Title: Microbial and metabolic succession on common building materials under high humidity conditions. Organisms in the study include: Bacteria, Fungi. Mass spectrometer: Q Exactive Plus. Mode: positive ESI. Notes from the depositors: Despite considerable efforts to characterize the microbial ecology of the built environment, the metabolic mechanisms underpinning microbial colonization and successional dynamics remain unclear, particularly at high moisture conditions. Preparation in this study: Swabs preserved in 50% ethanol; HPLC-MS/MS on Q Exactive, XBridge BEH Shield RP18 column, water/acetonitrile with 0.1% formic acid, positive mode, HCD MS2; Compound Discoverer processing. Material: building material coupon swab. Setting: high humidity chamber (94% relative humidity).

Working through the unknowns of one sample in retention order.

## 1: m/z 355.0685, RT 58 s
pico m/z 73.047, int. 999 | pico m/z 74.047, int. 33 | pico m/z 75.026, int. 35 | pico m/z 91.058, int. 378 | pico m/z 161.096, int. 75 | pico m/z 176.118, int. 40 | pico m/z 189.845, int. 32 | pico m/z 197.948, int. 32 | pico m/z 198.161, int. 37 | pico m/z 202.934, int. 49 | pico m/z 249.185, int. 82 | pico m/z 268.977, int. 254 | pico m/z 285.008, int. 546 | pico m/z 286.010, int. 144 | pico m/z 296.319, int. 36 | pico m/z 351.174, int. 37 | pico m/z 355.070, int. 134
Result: Reads as siloxane background ion.

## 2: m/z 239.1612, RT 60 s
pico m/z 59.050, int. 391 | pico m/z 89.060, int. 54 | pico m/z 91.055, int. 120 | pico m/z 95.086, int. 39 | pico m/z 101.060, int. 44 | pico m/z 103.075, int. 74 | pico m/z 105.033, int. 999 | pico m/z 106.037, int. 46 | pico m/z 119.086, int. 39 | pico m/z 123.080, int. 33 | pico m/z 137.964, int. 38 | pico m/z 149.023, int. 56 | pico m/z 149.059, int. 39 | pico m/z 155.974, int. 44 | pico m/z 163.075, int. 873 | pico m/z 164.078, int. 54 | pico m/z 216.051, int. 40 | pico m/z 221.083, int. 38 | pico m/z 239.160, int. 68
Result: Best ion formula, uncertain: C12H24NaO3+. This ion alone may not settle the call.

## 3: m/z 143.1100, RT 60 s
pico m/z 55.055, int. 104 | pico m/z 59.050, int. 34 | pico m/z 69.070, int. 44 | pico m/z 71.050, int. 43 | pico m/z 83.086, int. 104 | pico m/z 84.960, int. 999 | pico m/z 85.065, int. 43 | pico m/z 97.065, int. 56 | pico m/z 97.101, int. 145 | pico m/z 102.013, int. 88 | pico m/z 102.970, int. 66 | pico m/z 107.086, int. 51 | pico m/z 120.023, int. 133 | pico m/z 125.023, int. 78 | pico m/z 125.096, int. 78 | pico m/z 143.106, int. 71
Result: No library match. Formula: undetermined.

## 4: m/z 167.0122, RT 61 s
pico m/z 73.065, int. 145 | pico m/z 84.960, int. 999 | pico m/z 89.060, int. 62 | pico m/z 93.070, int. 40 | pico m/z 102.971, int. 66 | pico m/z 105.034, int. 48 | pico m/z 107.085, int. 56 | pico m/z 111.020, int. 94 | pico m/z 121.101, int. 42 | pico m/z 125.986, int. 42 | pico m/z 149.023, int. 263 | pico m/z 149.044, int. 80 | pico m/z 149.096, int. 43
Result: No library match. Formula: undetermined.

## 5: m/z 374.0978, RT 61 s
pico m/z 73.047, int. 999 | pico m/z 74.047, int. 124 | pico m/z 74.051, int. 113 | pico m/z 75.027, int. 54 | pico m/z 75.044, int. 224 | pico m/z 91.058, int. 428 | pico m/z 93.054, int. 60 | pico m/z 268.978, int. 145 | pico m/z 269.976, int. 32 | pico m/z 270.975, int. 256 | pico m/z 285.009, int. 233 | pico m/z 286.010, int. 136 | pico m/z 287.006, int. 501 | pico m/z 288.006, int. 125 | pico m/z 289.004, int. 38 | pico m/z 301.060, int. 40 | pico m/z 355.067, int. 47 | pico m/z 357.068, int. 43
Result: Reads as metal adduct ion.

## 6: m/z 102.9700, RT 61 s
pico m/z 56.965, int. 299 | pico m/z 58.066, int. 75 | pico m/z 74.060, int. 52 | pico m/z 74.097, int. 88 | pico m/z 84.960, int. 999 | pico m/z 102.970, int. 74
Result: Reads as inorganic or metal-containing ion. A better scan would help confirm this.

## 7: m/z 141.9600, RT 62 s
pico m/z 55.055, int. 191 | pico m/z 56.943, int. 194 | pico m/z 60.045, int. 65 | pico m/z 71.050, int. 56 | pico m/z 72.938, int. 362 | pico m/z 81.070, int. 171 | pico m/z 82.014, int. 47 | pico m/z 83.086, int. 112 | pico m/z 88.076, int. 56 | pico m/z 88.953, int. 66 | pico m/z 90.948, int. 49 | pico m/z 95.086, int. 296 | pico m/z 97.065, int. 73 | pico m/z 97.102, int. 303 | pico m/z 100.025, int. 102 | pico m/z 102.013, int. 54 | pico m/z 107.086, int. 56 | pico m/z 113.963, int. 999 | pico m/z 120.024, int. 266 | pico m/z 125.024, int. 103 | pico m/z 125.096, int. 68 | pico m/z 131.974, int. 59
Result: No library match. Formula: undetermined.

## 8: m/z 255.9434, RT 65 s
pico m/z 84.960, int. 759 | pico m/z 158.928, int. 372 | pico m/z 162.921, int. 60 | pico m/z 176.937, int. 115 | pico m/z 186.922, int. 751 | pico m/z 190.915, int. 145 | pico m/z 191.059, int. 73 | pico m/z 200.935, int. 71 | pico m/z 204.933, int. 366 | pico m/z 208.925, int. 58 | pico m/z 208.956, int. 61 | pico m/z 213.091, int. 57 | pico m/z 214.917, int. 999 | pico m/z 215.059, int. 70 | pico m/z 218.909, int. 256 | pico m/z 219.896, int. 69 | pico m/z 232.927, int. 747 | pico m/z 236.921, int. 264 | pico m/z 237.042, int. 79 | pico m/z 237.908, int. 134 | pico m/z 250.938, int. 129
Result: Reads as inorganic or metal-containing ion.

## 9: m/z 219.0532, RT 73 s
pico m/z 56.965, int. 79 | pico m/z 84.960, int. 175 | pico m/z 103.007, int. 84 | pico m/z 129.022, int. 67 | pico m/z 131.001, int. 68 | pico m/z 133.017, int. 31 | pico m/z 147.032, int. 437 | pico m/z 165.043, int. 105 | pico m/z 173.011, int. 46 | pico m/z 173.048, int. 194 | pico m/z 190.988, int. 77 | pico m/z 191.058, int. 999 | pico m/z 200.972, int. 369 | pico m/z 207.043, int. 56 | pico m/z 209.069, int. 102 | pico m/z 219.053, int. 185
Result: Probably not a sample metabolite as such: calcium adduct ion, CaC8H14NO2Na+.

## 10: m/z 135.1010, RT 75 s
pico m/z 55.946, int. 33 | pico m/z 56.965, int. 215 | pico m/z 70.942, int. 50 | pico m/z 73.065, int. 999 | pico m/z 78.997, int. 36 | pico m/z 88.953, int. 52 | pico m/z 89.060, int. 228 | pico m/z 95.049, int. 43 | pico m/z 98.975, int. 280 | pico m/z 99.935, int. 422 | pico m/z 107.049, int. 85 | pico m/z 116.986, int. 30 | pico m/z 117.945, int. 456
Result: Likely 2-(2-Ethoxyethoxy)ethanol, CCOCCOCCO (C6H14O3, [M+H]+).

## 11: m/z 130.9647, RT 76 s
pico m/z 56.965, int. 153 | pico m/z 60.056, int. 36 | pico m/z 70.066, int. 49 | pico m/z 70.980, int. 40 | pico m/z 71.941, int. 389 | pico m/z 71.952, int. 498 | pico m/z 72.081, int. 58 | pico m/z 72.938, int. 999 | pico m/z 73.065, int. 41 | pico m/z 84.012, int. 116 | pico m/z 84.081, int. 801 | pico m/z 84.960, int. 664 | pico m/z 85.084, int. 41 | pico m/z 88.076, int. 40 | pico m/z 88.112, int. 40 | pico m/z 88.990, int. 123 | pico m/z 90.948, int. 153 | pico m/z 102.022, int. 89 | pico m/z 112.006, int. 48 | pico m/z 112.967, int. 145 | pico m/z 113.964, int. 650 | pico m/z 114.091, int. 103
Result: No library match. Formula: undetermined. Mass differences fit CH2O2 to 84.960, C2H2O3 to 56.965.

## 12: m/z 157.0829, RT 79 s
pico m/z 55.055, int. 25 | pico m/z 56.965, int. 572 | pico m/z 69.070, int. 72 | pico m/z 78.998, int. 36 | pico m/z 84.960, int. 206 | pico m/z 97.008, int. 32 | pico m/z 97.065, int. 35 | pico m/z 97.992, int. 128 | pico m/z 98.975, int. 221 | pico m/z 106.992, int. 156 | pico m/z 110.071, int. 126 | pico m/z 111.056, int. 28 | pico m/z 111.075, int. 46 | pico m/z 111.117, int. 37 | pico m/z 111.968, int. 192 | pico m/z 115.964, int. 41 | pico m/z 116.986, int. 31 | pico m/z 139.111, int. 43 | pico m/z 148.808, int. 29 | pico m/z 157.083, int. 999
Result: Best ion formula, uncertain: C6H14NaO3+. A better scan would help confirm this. Much of the strong signal is not assigned to this ion.

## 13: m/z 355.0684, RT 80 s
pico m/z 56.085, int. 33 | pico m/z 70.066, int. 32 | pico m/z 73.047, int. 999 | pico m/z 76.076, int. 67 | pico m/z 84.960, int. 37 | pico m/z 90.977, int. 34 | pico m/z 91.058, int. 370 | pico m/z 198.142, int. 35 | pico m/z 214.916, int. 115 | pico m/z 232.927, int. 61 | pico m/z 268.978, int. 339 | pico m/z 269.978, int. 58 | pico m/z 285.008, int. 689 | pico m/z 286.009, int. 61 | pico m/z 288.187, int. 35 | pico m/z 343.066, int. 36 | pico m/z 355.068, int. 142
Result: Reads as siloxane background ion.

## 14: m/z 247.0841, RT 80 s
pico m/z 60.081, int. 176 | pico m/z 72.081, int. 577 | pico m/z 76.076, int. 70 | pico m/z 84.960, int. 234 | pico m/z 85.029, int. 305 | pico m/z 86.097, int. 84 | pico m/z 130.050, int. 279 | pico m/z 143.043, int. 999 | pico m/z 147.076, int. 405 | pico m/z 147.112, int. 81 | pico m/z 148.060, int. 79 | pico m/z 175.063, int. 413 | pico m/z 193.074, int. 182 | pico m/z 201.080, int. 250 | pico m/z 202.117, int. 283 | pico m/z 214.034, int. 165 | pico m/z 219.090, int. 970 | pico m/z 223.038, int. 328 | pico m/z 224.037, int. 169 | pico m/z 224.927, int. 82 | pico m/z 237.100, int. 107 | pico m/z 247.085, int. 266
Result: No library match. Formula: undetermined. Mass differences fit CO to 219.090, CH2O2 to 201.080. Fragments with one fitting formula: 147.112 C6H15N2O2+, 130.050 C5H8NO3+, 86.097 C5H12N+, 85.029 C4H5O2+, 76.076 C3H10NO+, 72.081 C4H10N+, 60.081 C3H10N+.

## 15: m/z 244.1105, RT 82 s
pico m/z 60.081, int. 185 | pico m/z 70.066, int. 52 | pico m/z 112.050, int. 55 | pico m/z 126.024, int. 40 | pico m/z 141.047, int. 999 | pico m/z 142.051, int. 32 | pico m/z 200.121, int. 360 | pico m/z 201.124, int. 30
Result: Likely S-methyl-ergothioneine, CSc1ncc(CC(C(=O)[O-])[N+](C)(C)C)[nH]1 (C10H17N3O2S, [M+H]+). Class: Carboxylic acids and derivatives.
Possible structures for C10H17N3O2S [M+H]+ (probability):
- 0.72 S-methyl-ergothioneine, CSc1ncc(CC(C(=O)[O-])[N+](C)(C)C)[nH]1
- 0.28 not listed
Peaks:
- 200.121 C9H18N3S+ loss of CO2
- 141.047 C6H9N2S+
- 112.050 C4H6N3O+
- 70.066 C4H8N+
- 60.081 C3H10N+ protonated trimethylamine
